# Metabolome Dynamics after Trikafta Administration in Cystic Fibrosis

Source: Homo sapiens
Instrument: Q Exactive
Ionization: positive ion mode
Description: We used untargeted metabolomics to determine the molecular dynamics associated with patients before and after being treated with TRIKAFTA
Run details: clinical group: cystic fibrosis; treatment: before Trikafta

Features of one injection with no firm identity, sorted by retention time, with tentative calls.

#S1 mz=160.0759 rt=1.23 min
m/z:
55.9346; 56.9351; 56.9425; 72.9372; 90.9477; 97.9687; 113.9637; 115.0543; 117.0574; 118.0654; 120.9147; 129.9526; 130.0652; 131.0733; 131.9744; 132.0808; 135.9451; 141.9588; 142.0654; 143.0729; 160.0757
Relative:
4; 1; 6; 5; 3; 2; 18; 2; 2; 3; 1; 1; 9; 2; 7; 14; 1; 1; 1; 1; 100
[M+H]+ of C10H9NO, probably Indole-3-acetaldehyde, O=CCc1c[nH]c2ccccc12.

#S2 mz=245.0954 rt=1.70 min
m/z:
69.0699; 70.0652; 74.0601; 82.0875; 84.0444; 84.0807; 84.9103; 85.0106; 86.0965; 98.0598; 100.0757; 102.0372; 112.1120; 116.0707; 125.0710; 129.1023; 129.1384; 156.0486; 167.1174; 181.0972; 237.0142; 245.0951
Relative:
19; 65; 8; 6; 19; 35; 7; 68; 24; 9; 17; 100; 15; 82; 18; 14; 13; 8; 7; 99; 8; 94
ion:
C5H9+; C4H8N+; C3H8NO+; -; C4H6NO+; C5H10N+; -; C4H5S+; C5H12N+; C5H8NO+; C5H10NO+; C4H8NS+; C7H14N+; C5H10NO2+; C6H9N2O+; C6H13N2O+; C7H17N2+; C7H10NOS+ loss of C3H7NO2; C9H15N2O+ loss of CH2O2S; C9H13N2O2+ loss of CH4OS; -; C10H17N2O3S+ (precursor)
Likely formula C10H16N2O3S ([M+H]+, ion C10H17N2O3S+). Likely class: Carboxylic acids and derivatives.

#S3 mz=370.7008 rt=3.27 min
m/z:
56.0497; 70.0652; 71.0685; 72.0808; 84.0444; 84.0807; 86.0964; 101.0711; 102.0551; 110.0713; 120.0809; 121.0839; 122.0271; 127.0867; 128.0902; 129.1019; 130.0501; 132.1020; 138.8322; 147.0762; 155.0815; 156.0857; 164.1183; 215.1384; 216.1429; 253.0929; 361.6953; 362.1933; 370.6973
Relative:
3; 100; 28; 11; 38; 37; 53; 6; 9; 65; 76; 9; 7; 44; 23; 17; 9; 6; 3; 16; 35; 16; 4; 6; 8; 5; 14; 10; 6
Small ions: 155.0815 C7H11N2O2+, 147.0762 C5H11N2O3+, 132.1020 C6H14NO2+, 130.0501 C5H8NO3+, 127.0867 C6H11N2O+, 120.0809 C8H10N+, 110.0713 C5H8N3+, 102.0551 C4H8NO2+, 101.0711 C4H9N2O+, 86.0964 C5H12N+, 84.0807 C5H10N+, 84.0444 C4H6NO+, 72.0808 C4H10N+, 70.0652 C4H8N+. No confident formula. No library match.
